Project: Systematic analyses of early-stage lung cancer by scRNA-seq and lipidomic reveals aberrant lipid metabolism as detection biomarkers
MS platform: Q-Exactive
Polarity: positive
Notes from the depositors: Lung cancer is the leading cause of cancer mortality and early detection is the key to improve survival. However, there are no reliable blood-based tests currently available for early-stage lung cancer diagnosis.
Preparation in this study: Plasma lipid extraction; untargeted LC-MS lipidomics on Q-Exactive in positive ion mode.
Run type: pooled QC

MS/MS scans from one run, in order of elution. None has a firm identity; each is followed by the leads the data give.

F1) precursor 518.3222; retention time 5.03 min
59.061, 71 | 69.071, 5 <C5H9+> | 86.097, 23 <C5H12N+> | 88.113, 4 <C5H14N+> | 104.108, 100 <C5H14NO+> | 119.086, 16 <C9H11+> | 146.982, 25 <C2H5NaO4P+> | 313.275, 14 <C19H37O3+> | 459.250, 41 <C21H41NaO7P+ loss of C3H9N> | 518.319, 50 <C24H50NNaO7P+ precursor>
Result: Tentatively the lipid LPC 16:0 (C24H50NO7P, [M+Na]+).

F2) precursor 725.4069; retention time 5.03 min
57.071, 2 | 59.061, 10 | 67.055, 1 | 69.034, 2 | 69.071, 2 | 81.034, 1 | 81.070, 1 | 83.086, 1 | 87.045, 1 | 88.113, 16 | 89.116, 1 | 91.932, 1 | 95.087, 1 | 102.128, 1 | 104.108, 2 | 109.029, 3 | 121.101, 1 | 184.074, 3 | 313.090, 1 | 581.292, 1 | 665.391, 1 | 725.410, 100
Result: Ion formula probably C36H62NaO13+. Another ion of the same compound would help confirm this.

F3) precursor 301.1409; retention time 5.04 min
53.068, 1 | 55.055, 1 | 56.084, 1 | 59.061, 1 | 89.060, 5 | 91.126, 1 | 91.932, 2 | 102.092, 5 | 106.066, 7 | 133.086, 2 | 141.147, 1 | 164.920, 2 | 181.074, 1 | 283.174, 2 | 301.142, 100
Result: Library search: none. Formula: undetermined. Low-mass fragments fit 106.066 C7H8N+, 89.060 C4H9O2+, 59.061 C2H7N2+, 55.055 C4H7+. Often a marker: 89.060 (polyethylene glycol unit); isomers are possible.

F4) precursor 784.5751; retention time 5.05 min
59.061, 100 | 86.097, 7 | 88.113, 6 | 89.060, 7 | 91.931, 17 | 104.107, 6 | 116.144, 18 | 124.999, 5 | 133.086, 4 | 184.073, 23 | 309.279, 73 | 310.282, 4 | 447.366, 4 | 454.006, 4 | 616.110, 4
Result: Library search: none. Formula: undetermined. Low-mass fragments fit 116.144 C7H18N+, 104.107 C5H14NO+, 89.060 C4H9O2+, 88.113 C5H14N+, 86.097 C5H12N+, 59.061 C2H7N2+.

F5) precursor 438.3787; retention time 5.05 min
59.061, 79 | 89.060, 28 | 91.932, 5 | 102.128, 100 | 133.086, 15 | 239.149, 26 <C10H23O6+>
Result: Ion formula probably C23H52NO6+. Likely class: Organooxygen compounds.

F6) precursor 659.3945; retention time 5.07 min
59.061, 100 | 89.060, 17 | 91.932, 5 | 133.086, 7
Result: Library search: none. Formula: undetermined. Low-mass fragments fit 89.060 C4H9O2+, 59.061 C2H7N2+. Often a marker: 89.060 (polyethylene glycol unit); isomers are possible.

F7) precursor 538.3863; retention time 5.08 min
57.071, 5 <C4H9+> | 59.061, 14 | 60.082, 8 <C3H10N+> | 71.086, 5 <C5H11+> | 86.097, 35 <C5H12N+> | 88.113, 4 <C5H14N+> | 91.932, 5 | 95.086, 5 <C7H11+> | 104.108, 40 <C5H14NO+> | 139.016, 26 <C3H8O4P+> | 184.074, 6 | 198.089, 100 <C6H17NO4P+> | 199.093, 5 | 341.306, 6 <C21H41O3+> | 538.388, 64 <C27H57NO7P+ precursor>
Result: C27H57NO7P+; most likely C27H56NO7P as [M+H]+. No structure assigned. Likely class: Glycerophospholipids.
Candidates, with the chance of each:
- 12% CCCCCCCCCCCCCCCCOCC(COP(=O)(OC)OCC[N+](C)(C)C)OC(C)=O as [M]+
- 5% CCCCCCCCCCCCCCCCCC(=O)OCC(O)COP(=O)([O-])OCCC[N+](C)(C)C as [M+H]+
- 3% CCCCCCCCCCCCCCCCCC(=O)OCC(COP(=O)(O)OCC[N+](C)(C)C)OC as [M+H]+
- 80% not listed

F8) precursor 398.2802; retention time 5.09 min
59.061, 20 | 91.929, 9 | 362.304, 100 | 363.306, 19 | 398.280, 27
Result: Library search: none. Formula: undetermined. Neutral losses: HCl to 362.304. Low-mass fragments fit 59.061 C2H7N2+.

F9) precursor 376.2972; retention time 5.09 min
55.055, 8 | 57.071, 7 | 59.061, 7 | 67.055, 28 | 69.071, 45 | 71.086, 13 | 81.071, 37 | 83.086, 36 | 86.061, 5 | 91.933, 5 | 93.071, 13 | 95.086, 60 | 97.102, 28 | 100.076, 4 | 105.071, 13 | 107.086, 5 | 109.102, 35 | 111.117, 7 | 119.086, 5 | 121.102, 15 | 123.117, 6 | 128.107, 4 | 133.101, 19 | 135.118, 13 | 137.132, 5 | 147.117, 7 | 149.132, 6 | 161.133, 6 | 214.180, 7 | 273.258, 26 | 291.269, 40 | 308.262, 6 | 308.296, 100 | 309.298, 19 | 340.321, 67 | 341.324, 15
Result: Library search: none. Formula: undetermined. Neutral losses: HCl to 340.321. Low-mass fragments fit 161.133 C12H17+, 147.117 C11H15+, 135.118 C10H15+, 123.117 C9H15+, 121.102 C9H13+, 111.117 C8H15+, 109.102 C8H13+, 105.071 C8H9+, 97.102 C7H13+, 95.086 C7H11+, 93.071 C7H9+, 83.086 C6H11+, 81.071 C6H9+, 71.086 C5H11+, 69.071 C5H9+, 67.055 C5H7+, 59.061 C2H7N2+, 57.071 C4H9+, 55.055 C4H7+.

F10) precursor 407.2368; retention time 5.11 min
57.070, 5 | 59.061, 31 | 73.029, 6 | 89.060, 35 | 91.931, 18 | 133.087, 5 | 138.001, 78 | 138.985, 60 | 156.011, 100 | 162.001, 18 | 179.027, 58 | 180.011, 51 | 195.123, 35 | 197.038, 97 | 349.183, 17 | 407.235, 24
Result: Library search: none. Ranked ion formulas (unconfirmed): C22H35N2O3S+ (score 0.19, explains 86%). Low-mass fragments fit 89.060 C4H9O2+, 73.029 C3H5O2+, 59.061 C2H7N2+. Often a marker: 89.060 (polyethylene glycol unit); isomers are possible.

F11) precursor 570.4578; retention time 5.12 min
59.061, 100 | 73.029, 9 <C3H5O2+> | 88.113, 31 | 89.060, 67 <C4H9O2+> | 91.931, 12 | 109.029, 9 <C6H5O2+> | 133.086, 33 <C6H13O3+> | 177.112, 5 <C8H17O4+> | 371.228, 32 <C16H35O9+> | 570.459, 10 <C29H64NO9+ precursor>
Result: Ion formula probably C29H64NO9+. This spectrum alone may not be enough to confirm it.

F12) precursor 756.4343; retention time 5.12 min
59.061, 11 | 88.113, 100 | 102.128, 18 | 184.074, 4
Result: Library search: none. Formula: undetermined. Low-mass fragments fit 102.128 C6H16N+, 88.113 C5H14N+, 59.061 C2H7N2+.

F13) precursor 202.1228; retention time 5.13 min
174.092, 42 <C11H12NO+ loss of C2H4> | 175.095, 3 | 202.123, 100 <C13H16NO+ precursor>
Result: [M+H]+ of C13H15NO; best candidate, uncertain: 6-ethoxy-2,4-dimethylquinoline, CCOc1ccc2nc(C)cc(C)c2c1. Likely class: Quinolines and derivatives.
Candidates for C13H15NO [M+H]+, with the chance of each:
- 67% 6-ethoxy-2,4-dimethylquinoline, CCOc1ccc2nc(C)cc(C)c2c1
- 33% not listed

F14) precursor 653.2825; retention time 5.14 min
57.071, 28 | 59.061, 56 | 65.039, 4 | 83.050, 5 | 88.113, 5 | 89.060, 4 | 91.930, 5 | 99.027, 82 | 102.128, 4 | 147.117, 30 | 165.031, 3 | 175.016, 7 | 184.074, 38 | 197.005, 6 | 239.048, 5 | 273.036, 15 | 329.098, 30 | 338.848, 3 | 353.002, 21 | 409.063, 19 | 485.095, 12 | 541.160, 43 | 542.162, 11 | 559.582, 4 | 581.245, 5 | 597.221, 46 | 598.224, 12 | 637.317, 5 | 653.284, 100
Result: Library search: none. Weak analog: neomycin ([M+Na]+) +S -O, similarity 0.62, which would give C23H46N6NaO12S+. Formula: undetermined. Neutral losses: C4H8 to 597.221. Low-mass fragments fit 147.117 C11H15+, 88.113 C5H14N+, 59.061 C2H7N2+, 57.071 C4H9+.

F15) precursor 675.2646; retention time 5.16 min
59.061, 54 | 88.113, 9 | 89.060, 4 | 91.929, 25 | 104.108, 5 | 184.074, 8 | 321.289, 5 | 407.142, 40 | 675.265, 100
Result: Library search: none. Formula: undetermined. Low-mass fragments fit 104.108 C5H14NO+, 89.060 C4H9O2+, 88.113 C5H14N+, 59.061 C2H7N2+.
